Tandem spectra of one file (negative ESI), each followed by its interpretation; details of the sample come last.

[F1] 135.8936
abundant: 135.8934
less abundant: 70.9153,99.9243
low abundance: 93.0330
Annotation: Reads as inorganic or metal-containing ion. Estimated probability 0.80. RT 8 s. Collision energy 21.5.

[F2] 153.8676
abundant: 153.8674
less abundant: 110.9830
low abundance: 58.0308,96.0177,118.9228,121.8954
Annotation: Reads as inorganic or metal-containing ion. Estimated probability 0.80. RT 8 s. Collision energy 21.5.

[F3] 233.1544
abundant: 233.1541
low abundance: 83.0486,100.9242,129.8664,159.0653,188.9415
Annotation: Reads as inorganic or metal-containing ion. A better scan would help confirm this. Estimated probability 0.78. RT 7 s. Collision energy 21.5.

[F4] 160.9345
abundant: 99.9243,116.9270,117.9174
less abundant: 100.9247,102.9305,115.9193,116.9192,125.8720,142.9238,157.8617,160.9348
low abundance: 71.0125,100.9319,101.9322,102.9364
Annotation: Reads as inorganic or metal-containing ion. Estimated probability 0.80. The spectrum may be mixed. RT 11 s. Collision energy 21.5.

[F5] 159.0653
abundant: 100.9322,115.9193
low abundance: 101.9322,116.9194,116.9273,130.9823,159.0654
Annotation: Reads as inorganic or metal-containing ion. Estimated probability 0.80. The spectrum may be mixed. RT 9 s. Collision energy 21.5.

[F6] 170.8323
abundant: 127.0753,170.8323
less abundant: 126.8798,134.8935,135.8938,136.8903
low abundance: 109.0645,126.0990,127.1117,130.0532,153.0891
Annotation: Reads as inorganic or metal-containing ion. A better scan would help confirm this. Estimated probability 0.78. RT 8 s. Collision energy 21.5.

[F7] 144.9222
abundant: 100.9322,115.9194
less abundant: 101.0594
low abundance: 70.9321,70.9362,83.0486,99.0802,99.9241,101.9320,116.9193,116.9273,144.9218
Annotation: Reads as inorganic or metal-containing ion. Estimated probability 0.80. RT 12 s. Collision energy 21.5.

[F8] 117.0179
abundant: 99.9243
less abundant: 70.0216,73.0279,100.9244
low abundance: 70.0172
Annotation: Reads as inorganic or metal-containing ion. Estimated probability 0.80. The spectrum may be mixed. RT 6 s. Collision energy 21.5.

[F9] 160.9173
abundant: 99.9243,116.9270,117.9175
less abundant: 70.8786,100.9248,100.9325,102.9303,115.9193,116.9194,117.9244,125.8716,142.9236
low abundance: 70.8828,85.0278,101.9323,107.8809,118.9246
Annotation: Reads as inorganic or metal-containing ion. Estimated probability 0.80. The spectrum may be mixed. RT 9 s. Collision energy 21.5.

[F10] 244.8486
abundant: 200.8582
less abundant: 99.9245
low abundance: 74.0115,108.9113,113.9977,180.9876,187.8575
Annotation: Reads as inorganic or metal-containing ion. A better scan would help confirm this. Estimated probability 0.78. RT 10 s. Collision energy 21.5.

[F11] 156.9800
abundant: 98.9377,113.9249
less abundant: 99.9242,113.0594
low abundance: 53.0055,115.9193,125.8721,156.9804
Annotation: Reads as inorganic or metal-containing ion. Estimated probability 0.80. RT 9 s. Collision energy 21.5.

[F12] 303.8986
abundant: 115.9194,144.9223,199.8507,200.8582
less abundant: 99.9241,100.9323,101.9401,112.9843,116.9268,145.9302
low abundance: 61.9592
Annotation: Reads as inorganic or metal-containing ion. Estimated probability 0.80. RT 7 s. Collision energy 21.5.

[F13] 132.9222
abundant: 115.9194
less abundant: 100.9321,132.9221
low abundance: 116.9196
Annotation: Reads as inorganic or metal-containing ion. A better scan would help confirm this. Estimated probability 0.76. RT 12 s. Collision energy 21.5.

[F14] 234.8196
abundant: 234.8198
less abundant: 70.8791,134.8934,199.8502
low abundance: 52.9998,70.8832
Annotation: Reads as inorganic or metal-containing ion. Estimated probability 0.80. RT 11 s. Collision energy 21.5.

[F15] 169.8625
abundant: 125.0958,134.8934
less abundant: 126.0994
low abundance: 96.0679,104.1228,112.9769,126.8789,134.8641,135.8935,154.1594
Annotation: Reads as inorganic or metal-containing ion. Estimated probability 0.80. RT 9 s. Collision energy 21.5.

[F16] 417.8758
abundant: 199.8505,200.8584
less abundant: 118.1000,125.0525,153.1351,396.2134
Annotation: Reads as inorganic or metal-containing ion. A better scan would help confirm this. Estimated probability 0.78. RT 11 s. Collision energy 21.5.

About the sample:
Organism or sample type: Solanum lycopersicum
Instrument: Thermo Q Exactive Plus Orbitrap
Material: roots
Treatment: hypoxia (48 h waterlogging)
Strain: Moneymaker
Extract: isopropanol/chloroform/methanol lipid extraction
Method: C30 reversed phase, negative mode
This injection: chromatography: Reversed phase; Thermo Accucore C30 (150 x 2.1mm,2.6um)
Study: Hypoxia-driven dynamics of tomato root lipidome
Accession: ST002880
